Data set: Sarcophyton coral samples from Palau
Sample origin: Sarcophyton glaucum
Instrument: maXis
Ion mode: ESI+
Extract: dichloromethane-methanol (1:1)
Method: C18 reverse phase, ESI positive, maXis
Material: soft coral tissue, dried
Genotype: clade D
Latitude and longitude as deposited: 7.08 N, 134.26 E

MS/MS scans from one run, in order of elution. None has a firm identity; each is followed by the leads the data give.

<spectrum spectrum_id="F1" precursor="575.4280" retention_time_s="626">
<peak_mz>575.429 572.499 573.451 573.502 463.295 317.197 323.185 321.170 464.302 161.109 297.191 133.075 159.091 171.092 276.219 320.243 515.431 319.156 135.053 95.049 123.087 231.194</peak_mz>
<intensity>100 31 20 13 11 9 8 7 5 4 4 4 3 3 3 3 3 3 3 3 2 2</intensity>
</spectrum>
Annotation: Unknown.

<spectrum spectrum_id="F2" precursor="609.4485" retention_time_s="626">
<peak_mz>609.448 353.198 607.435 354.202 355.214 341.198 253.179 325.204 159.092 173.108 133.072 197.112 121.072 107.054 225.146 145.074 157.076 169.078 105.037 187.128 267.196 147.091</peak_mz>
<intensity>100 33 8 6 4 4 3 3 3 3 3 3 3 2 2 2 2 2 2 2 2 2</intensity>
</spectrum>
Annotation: Low-mass fragments fit 157.076 C10H9N2+.

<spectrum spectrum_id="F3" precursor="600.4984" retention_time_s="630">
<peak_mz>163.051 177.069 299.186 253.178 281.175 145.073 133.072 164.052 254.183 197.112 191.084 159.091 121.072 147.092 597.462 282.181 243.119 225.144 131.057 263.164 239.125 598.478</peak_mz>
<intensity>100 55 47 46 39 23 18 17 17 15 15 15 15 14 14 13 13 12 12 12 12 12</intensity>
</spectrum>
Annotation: Unassigned.

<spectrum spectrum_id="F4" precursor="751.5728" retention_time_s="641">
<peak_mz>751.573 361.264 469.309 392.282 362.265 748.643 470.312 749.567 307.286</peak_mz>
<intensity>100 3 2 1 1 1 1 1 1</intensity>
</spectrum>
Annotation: Tentative formulas, best first: C41H81N2NaO6P+, score 0.23.

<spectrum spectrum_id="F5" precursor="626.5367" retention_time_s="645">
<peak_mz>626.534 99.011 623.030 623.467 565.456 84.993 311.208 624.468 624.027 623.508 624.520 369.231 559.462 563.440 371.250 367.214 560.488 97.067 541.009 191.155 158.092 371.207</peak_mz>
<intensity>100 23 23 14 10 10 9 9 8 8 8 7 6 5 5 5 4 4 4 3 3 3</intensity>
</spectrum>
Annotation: Low-mass fragments fit 158.092 C6H12N3O2+.

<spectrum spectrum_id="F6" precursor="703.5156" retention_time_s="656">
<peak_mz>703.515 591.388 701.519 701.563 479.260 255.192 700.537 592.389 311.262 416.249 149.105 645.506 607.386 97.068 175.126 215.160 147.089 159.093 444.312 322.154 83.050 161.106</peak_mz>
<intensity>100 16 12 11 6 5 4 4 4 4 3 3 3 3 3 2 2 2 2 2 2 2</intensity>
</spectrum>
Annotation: No annotation.

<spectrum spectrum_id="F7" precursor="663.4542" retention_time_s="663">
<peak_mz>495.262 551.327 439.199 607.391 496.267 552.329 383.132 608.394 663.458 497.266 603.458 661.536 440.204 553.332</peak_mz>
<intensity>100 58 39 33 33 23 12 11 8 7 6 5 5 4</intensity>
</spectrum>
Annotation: The ion is C42H64O4P+. This scan alone may not settle the call.

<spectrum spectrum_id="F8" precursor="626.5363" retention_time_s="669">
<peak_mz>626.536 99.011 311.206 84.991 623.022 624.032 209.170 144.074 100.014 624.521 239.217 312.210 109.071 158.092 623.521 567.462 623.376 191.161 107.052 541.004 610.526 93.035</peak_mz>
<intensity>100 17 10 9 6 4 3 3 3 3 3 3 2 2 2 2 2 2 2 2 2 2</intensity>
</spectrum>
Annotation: Mass differences fit C3H9N to 567.462. Low-mass fragments fit 158.092 C6H12N3O2+.

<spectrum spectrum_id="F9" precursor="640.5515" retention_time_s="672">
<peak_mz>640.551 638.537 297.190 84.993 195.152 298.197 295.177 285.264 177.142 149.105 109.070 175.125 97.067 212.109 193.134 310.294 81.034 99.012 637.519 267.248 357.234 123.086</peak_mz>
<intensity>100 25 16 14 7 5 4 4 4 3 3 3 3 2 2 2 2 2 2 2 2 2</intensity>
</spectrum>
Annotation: Low-mass fragments fit 81.034 C5H5O+.

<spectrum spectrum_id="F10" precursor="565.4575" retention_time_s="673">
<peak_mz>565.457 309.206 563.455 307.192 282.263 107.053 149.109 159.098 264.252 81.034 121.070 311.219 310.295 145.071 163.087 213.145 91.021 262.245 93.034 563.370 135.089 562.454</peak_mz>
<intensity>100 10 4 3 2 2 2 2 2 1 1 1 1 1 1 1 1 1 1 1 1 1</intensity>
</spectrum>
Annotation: Low-mass fragments fit 93.034 C6H5O+.

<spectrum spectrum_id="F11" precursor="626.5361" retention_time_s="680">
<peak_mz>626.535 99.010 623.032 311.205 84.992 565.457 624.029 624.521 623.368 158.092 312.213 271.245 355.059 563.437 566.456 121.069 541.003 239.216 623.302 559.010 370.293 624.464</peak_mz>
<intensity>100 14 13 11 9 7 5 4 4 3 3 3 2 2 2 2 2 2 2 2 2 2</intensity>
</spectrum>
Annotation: Low-mass fragments fit 158.092 C6H12N3O2+.

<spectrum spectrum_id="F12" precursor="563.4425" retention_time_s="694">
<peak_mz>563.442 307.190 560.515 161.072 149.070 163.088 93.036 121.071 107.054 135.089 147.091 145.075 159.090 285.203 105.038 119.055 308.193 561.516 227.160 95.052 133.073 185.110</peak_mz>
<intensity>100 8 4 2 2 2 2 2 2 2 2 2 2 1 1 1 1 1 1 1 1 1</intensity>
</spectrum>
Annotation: No confident match or formula.

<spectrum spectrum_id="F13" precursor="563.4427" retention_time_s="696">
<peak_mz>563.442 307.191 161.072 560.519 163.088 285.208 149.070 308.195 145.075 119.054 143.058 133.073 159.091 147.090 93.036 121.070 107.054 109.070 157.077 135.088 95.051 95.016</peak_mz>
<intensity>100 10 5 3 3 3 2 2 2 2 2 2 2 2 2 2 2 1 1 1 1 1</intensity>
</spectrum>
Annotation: Low-mass fragments fit 157.077 C10H9N2+.

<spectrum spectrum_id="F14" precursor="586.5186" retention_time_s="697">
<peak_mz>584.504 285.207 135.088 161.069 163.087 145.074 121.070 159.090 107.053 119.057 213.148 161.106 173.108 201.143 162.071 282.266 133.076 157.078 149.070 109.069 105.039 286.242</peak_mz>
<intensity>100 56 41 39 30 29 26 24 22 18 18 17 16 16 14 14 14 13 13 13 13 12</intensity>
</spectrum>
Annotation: No confident match or formula.

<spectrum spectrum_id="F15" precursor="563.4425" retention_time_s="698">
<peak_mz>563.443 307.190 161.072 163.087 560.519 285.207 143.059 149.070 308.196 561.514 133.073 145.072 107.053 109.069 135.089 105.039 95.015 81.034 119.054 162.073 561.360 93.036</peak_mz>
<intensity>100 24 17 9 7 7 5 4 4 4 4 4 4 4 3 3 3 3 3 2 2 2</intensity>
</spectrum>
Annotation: Low-mass fragments fit 81.034 C5H5O+.
